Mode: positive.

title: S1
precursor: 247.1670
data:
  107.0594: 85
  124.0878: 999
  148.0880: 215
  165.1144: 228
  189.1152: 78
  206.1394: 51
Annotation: Ion formula probably C12H19N6+. Confidence 0.74. Retention time: 481 s.
Assigned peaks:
- 107.0594 C6H7N2+
- 124.0878 C6H10N3+
- 148.0880 C8H10N3+ (loss of C4H9N3)
- 165.1144 C8H13N4+ (loss of C4H6N2)
- 206.1394 C10H16N5+ (loss of C2H3N)

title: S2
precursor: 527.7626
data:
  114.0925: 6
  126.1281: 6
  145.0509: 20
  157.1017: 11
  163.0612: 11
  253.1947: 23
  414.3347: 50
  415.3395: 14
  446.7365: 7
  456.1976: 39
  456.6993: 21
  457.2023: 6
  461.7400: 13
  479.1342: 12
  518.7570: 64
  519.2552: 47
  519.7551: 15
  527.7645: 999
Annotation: By mass alone: 157.1017 C12H13+, 126.1281 C8H16N+, 114.0925 C6H12NO+. Retention time: 204 s.

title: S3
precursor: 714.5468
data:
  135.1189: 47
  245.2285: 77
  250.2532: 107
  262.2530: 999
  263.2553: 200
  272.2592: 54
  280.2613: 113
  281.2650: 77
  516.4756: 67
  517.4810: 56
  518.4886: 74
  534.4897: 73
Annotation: A weak lead: HexCer 34:2;O3, C40H75NO9, [M+H]+. Confidence 0.52. Retention time: 524 s.
Assigned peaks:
- 250.2532 C17H32N+
- 262.2530 C18H32N+
- 272.2592 C16H34NO2+
- 280.2613 C18H34NO+
- 516.4756 C34H62NO2+
- 517.4810 C31H65O5+
- 518.4886 C34H64NO2+
- 534.4897 C34H64NO3+

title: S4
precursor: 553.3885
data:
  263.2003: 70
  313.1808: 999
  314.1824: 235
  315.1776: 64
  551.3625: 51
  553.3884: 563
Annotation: Ion C30H58NaO5S+, likely [M+Na]+ of C30H58O5S; structure open. Confidence 0.71. Retention time: 558 s.
Assigned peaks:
- 263.2003 C17H27O2+
- 553.3884 precursor
Ranked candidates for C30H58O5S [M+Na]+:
- Didodecyl 3,3'-sulphinylbispropionate, CCCCCCCCCCCCOC(=O)CC[S+]([O-])CCC(=O)OCCCCCCCCCCCC (37%)
- not listed (63%)

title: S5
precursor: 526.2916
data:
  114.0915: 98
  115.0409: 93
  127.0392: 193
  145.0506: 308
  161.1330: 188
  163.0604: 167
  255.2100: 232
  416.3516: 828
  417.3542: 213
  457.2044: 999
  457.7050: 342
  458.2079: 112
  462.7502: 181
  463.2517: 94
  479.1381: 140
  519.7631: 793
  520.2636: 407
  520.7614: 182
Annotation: By mass alone: 161.1330 C12H17+. Retention time: 213 s.

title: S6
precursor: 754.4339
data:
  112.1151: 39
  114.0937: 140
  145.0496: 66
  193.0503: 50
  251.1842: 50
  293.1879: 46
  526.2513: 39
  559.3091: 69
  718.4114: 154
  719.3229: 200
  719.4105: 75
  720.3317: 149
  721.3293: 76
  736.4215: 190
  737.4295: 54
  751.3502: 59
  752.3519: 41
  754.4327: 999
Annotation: Neutral losses: H2O to 736.4215, 2 H2O to 718.4114. Retention time: 189 s.

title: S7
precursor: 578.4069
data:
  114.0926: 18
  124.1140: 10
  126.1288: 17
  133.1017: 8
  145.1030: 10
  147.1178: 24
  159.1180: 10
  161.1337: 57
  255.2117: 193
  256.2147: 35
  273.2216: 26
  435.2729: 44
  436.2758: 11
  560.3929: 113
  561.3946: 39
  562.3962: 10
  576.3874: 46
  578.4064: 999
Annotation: Likely CC1CCC2(NC1)OC1CC3C4CCC5CC(OC6OC(CO)C(O)C(O)C6O)CCC5(C)C4CCC3(C)C1C2C or a close isomer (C33H55NO7, [M+H]+). Class: Steroids and steroid derivatives. Confidence 0.71. Retention time: 211 s.
Assigned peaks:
- 114.0926 C6H12NO+
- 126.1288 C8H16N+
- 133.1017 C10H13+
- 147.1178 C11H15+
- 159.1180 C12H15+
- 161.1337 C12H17+
- 255.2117 C19H27+
- 273.2216 C19H29O+
- 435.2729 C25H39O6+
- 560.3929 C33H54NO6+ (loss of H2O)
- 578.4064 precursor
Ranked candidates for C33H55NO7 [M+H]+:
- CC1CCC2(NC1)OC1CC3C4CCC5CC(OC6OC(CO)C(O)C(O)C6O)CCC5(C)C4CCC3(C)C1C2C (71%)
- not listed (29%)

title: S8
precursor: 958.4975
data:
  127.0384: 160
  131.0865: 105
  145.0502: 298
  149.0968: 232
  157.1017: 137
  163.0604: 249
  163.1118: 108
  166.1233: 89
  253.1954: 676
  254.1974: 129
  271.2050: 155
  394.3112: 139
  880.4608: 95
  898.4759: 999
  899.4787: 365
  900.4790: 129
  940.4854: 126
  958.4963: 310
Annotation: Ion formula probably C47H76NO19+. Confidence 0.78. Retention time: 203 s.
Assigned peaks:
- 127.0384 C6H7O3+
- 131.0865 C10H11+
- 145.0502 C6H9O4+
- 149.0968 C10H13O+
- 157.1017 C12H13+
- 163.0604 C6H11O5+
- 163.1118 C11H15O+
- 166.1233 C10H16NO+
- 253.1954 C19H25+
- 271.2050 C19H27O+
- 394.3112 C27H40NO+
- 898.4759 C45H72NO17+ (loss of C2H4O2)
- 940.4854 C47H74NO18+ (loss of H2O)
- 958.4963 precursor

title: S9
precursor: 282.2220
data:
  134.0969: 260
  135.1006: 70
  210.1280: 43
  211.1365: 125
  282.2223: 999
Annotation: Tentatively N-phenyl-4-(2,4,4-trimethylpentan-2-yl)aniline, CC(C)(C)CC(C)(C)c1ccc(Nc2ccccc2)cc1 (C20H27N, [M+H]+). Class: Benzene and substituted derivatives. Confidence 0.58. Retention time: 456 s.
Assigned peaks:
- 134.0969 C9H12N+
- 210.1280 C15H16N+ (loss of C5H12)
- 282.2223 precursor
Ranked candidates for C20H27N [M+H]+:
- N-phenyl-4-(2,4,4-trimethylpentan-2-yl)aniline, CC(C)(C)CC(C)(C)c1ccc(Nc2ccccc2)cc1 (58%)
- DBDPA, CC(C)(C)c1ccc(Nc2ccc(C(C)(C)C)cc2)cc1 (10%)
- 4-(2-methylheptan-2-yl)-N-phenylaniline, CCCCCC(C)(C)c1ccc(Nc2ccccc2)cc1 (6%)
- not listed (26%)

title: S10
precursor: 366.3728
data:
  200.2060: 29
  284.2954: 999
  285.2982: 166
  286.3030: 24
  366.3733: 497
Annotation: Tentatively N-cyclohexyloctadecanamide, CCCCCCCCCCCCCCCCCC(=O)NC1CCCCC1 or a related isomer (C24H47NO, [M+H]+). Confidence 0.66. Retention time: 538 s.
Assigned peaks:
- 284.2954 C18H38NO+ (loss of C6H10)
- 366.3733 precursor
Ranked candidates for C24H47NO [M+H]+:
- N-cyclohexyloctadecanamide, CCCCCCCCCCCCCCCCCC(=O)NC1CCCCC1 (66%)
- not listed (34%)

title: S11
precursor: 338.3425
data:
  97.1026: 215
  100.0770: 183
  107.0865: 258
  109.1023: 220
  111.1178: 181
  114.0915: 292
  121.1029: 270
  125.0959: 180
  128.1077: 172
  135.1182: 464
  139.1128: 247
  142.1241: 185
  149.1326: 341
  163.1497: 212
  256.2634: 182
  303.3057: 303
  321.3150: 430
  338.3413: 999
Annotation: The ion is C22H44NO+. Class: Fatty Acyls. Confidence 1.00. Retention time: 514 s.
Assigned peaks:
- 107.0865 C8H11+
- 109.1023 C8H13+
- 111.1178 C8H15+
- 114.0915 C6H12NO+
- 125.0959 C8H13O+
- 128.1077 C7H14NO+
- 139.1128 C9H15O+
- 149.1326 C11H17+
- 256.2634 C16H34NO+ (loss of C6H10)
- 303.3057 C22H39+ (loss of H2O + NH3)
- 321.3150 C22H41O+ (loss of NH3)
- 338.3413 precursor

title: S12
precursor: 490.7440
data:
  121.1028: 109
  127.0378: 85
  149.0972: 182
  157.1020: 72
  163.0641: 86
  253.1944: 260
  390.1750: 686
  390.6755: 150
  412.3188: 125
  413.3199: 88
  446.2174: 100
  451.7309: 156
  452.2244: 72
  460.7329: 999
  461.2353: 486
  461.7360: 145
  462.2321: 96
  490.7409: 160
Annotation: Neutral losses: CH2O to 460.7329. By mass alone: 157.1020 C12H13+, 149.0972 C10H13O+. Retention time: 201 s.

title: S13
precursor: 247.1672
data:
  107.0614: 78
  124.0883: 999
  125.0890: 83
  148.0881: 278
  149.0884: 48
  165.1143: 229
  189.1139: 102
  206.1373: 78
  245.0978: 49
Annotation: Ion formula probably C12H19N6+. The call may need more than this one scan. Retention time: 544 s.

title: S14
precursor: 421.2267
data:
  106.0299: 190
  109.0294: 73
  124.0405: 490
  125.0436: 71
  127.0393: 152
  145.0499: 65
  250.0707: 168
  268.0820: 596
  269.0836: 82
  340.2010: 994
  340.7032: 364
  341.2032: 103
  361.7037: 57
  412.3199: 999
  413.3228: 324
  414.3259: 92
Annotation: By mass alone: 124.0405 C6H6NO2+, 109.0294 C6H5O2+. Retention time: 199 s.

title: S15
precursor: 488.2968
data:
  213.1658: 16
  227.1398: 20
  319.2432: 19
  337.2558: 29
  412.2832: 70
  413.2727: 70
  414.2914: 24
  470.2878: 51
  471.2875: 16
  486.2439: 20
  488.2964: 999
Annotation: Tentatively glycocholic acid, CC(CCC(=O)NCC(=O)O)C1CCC2C3C(O)CC4CC(O)CCC4(C)C3CC(O)C12C (C26H43NO6, [M+Na]+). Class: Steroids and steroid derivatives. Confidence 0.61. Retention time: 248 s.
Assigned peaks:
- 227.1398 C14H20NaO+
- 319.2432 C24H31+
- 337.2558 C17H37O6+
- 470.2878 C26H41NNaO5+ (loss of H2O)
- 488.2964 precursor
Ranked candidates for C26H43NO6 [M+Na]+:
- glycocholic acid, CC(CCC(=O)NCC(=O)O)C1CCC2C3C(O)CC4CC(O)CCC4(C)C3CC(O)C12C (61%)
- CC(CCC(=O)NCC(=O)O)C1CCC2C3(O)CCC4CC(O)CCC4(C)C3CC(O)C12C (4%)
- not listed (35%)

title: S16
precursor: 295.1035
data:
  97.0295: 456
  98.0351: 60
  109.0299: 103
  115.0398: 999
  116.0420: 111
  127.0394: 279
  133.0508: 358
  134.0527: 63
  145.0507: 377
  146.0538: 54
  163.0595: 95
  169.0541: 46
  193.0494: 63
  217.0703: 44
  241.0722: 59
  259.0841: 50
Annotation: Ion C11H19O9+, likely [M+H]+ of C11H18O9; structure open. Confidence 0.82. Retention time: 207 s.
Assigned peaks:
- 97.0295 C5H5O2+
- 115.0398 C5H7O3+
- 127.0394 C6H7O3+
- 133.0508 C5H9O4+
- 145.0507 C6H9O4+
- 163.0595 C6H11O5+
- 193.0494 C10H9O4+
- 217.0703 C9H13O6+ (loss of C2H6O3)
- 241.0722 C11H13O6+ (loss of 3 H2O)
Ranked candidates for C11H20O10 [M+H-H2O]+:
- Vicianose, OC1COC(OCC2OC(O)C(O)C(O)C2O)C(O)C1O (12%)
- not listed (88%)

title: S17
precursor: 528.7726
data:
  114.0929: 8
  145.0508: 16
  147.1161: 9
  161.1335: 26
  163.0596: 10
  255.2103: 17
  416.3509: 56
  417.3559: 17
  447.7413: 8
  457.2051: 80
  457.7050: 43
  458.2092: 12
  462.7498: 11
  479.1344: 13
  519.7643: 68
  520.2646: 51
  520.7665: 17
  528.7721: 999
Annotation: By mass alone: 161.1335 C12H17+. Retention time: 211 s.

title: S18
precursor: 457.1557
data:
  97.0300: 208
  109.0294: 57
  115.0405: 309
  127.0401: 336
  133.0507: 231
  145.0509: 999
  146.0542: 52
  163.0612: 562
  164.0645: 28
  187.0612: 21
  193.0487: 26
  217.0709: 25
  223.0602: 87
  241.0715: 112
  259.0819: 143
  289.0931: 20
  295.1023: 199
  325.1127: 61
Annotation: The ion is C17H29O14+. Class: Organooxygen compounds. Confidence 0.97. Retention time: 209 s.
Assigned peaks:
- 109.0294 C6H5O2+
- 127.0401 C6H7O3+
- 133.0507 C5H9O4+
- 163.0612 C6H11O5+
- 223.0602 C11H11O5+
- 241.0715 C11H13O6+
- 259.0819 C11H15O7+
- 295.1023 C11H19O9+
- 325.1127 C12H21O10+

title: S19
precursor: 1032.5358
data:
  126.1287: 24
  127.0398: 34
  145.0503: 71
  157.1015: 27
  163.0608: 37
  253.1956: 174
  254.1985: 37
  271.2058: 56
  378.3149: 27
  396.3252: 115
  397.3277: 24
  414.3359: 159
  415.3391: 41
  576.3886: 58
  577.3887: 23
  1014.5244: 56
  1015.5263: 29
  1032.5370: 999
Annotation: Likely Dehydrotomatine, CC1CCC2(NC1)OC1CC3C4CC=C5CC(OC6OC(CO)C(OC7OC(CO)C(O)C(OC8OCC(O)C(O)C8O)C7OC7OC(CO)C(O)C(O)C7O)C(O)C6O)CCC5(C)C4CCC3(C)C1C2C or a close isomer (C50H81NO21, [M+H]+). Class: Steroids and steroid derivatives. Confidence 0.76. Retention time: 204 s.
Assigned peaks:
- 126.1287 C8H16N+
- 127.0398 C6H7O3+
- 145.0503 C6H9O4+
- 157.1015 C12H13+
- 163.0608 C6H11O5+
- 253.1956 C19H25+
- 271.2058 C19H27O+
- 378.3149 C27H40N+
- 396.3252 C27H42NO+
- 414.3359 C27H44NO2+
- 576.3886 C33H54NO7+
- 577.3887 C37H53O5+
- 1014.5244 C50H80NO20+ (loss of H2O)
- 1032.5370 precursor
Ranked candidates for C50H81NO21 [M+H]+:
- Dehydrotomatine, CC1CCC2(NC1)OC1CC3C4CC=C5CC(OC6OC(CO)C(OC7OC(CO)C(O)C(OC8OCC(O)C(O)C8O)C7OC7OC(CO)C(O)C(O)C7O)C(O)C6O)CCC5(C)C4CCC3(C)C1C2C (44%)
- not listed (56%)

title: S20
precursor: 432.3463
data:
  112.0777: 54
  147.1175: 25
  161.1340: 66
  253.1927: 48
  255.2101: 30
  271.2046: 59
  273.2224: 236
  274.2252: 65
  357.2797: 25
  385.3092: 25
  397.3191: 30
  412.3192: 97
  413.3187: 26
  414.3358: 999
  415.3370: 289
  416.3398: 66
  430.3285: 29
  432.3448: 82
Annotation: Tentatively CC1CNC2C(C)C3C(CC4C5CCC6CC(O)CCC6(C)C5CCC43C)OC2(O)C1 or a related isomer (C27H45NO3, [M+H]+). Class: Steroids and steroid derivatives. Confidence 0.51. Retention time: 182 s.
Assigned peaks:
- 271.2046 C19H27O+
- 273.2224 C19H29O+
- 414.3358 C27H44NO2+ (loss of H2O)
- 432.3448 precursor
Ranked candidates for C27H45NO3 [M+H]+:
- CC1CNC2C(C)C3C(CC4C5CCC6CC(O)CCC6(C)C5CCC43C)OC2(O)C1 (35%)
- CC1CNC2(CC1O)OC1CC3C4CCC5CC(O)CCC5(C)C4CCC3(C)C1C2C (6%)
- Peimine, CC1CCC2N(C1)CC1C3CC4C(CC(O)C5CC(O)CCC54C)C3CCC1C2(C)O (3%)
- not listed (56%)

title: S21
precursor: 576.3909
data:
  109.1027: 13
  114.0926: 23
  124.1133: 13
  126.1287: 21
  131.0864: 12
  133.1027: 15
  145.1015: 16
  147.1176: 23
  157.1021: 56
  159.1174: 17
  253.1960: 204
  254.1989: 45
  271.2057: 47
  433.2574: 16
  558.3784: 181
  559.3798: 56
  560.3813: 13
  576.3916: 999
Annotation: Tentatively 3beta-{O-glucopyranosyloxy}-22alphaN-spirosol-5-ene, CC1CCC2(NC1)OC1CC3C4CC=C5CC(OC6OC(CO)C(O)C(O)C6O)CCC5(C)C4CCC3(C)C1C2C or a related isomer (C33H53NO7, [M+H]+). Confidence 0.51. Retention time: 204 s.
Assigned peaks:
- 114.0926 C6H12NO+
- 124.1133 C8H14N+
- 126.1287 C8H16N+
- 131.0864 C10H11+
- 145.1015 C11H13+
- 147.1176 C11H15+
- 157.1021 C12H13+
- 159.1174 C12H15+
- 253.1960 C19H25+
- 271.2057 C19H27O+
- 433.2574 C25H37O6+
- 558.3784 C33H52NO6+ (loss of H2O)
- 576.3916 precursor
Ranked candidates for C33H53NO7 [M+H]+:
- 3beta-{O-glucopyranosyloxy}-22alphaN-spirosol-5-ene, CC1CCC2(NC1)OC1CC3C4CC=C5CC(OC6OC(CO)C(O)C(O)C6O)CCC5(C)C4CCC3(C)C1C2C (51%)
- not listed (49%)

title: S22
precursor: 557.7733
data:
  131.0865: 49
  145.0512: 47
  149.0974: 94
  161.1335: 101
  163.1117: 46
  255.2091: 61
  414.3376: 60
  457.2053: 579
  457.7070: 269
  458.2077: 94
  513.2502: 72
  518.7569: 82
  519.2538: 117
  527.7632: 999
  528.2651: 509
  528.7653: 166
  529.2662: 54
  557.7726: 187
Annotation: Neutral losses: CH2O to 527.7632. By mass alone: 161.1335 C12H17+. Retention time: 206 s.

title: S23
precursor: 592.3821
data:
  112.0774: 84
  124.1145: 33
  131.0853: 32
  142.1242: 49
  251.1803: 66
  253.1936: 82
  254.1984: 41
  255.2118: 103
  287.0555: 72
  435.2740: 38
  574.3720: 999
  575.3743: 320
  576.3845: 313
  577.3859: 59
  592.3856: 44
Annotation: Ion C33H54NO8+, likely [M+H]+ of C33H53NO8; structure open. Class: Steroids and steroid derivatives. Confidence 0.82. Retention time: 175 s.
Assigned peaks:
- 251.1803 C19H23+
- 253.1936 C19H25+
- 255.2118 C19H27+
- 287.0555 C15H11O6+
- 574.3720 C33H52NO7+ (loss of H2O)
- 592.3856 precursor
Ranked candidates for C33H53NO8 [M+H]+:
- CC1CNC2(OC3CC4C5CC=C6CC(OC7OC(CO)C(O)C(O)C7O)CCC6(C)C5CCC4(C)C3C2C)C(O)C1 (in silico) (11%)
- not listed (89%)

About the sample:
Organism: Solanum lycopersicum
Acquired on: maXis
Study design: Untargeted LC-MS/MS metabolomics of dissected aerial tissues (leaf, stem, flower, fruit, petiole) of tomato, pepper and Bluewitch nightshade plants, to map metabolite distribution across plant parts for 3D imaging. Tissue types are compared within each species.
This injection: method: maXis QTOF, C18, positive mode; material: stem
Data set: 3D Nightshade MaXis
Keywords: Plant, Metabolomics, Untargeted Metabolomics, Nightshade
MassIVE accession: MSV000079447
